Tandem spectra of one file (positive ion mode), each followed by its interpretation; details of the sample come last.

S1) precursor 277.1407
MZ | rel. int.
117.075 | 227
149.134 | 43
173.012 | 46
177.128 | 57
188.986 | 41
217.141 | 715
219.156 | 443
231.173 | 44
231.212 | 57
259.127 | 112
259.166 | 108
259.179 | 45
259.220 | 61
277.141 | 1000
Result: Best ion formula, uncertain: C16H21O4+. Another ion of the same compound would help confirm this. It comes off at 18.2 min.

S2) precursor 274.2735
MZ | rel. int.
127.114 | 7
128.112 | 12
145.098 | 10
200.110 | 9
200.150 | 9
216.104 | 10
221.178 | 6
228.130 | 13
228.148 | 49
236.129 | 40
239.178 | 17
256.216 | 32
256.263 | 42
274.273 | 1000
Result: Best ion formula, uncertain: C16H36NO2+. It comes off at 18.2 min.

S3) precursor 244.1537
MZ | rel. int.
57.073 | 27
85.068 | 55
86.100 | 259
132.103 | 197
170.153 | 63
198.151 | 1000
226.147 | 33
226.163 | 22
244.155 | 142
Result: Best ion formula, uncertain: C12H22NO4+. This spectrum alone may not be enough to confirm it. It comes off at 17.7 min.

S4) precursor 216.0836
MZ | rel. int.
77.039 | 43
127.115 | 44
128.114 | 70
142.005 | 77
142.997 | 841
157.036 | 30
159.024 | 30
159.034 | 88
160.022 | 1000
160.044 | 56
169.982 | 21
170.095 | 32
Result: Losses from the precursor: C4H8 to 160.022. No formula scored well. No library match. It comes off at 18.0 min.

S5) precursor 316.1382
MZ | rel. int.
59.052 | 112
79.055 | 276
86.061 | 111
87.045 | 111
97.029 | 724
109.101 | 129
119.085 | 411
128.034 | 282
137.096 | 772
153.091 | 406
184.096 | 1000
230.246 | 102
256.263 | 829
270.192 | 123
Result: Losses from the precursor: C5H8O4 to 184.096. Small ions: 109.101 C8H13+, 87.045 C4H7O2+, 86.061 C4H8NO+, 79.055 C6H7+. No formula scored well. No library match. It comes off at 18.0 min.

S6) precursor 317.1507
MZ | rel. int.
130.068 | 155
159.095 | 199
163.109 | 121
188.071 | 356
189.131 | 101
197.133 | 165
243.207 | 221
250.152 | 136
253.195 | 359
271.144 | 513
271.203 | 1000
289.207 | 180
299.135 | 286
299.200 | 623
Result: Composition C17H21N2O4+; not identified further. This scan alone may not settle the call. It comes off at 18.1 min.

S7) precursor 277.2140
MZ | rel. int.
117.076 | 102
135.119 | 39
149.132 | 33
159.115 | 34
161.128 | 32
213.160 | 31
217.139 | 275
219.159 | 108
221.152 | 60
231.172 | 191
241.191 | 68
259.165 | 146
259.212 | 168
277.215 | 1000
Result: Best ion formula, uncertain: C18H29O2+. This scan alone may not settle the call. It comes off at 17.7 min.

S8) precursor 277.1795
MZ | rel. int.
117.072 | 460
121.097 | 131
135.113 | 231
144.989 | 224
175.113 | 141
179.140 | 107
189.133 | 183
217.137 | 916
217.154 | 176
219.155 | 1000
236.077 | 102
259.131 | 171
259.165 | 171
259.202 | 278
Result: Best ion formula, uncertain: C17H25O3+. This spectrum alone may not be enough to confirm it. It comes off at 18.1 min.

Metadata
Acquired on: TripleTOF 5600
Method: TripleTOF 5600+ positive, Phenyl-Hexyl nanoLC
Run type: pooled QC
Dataset: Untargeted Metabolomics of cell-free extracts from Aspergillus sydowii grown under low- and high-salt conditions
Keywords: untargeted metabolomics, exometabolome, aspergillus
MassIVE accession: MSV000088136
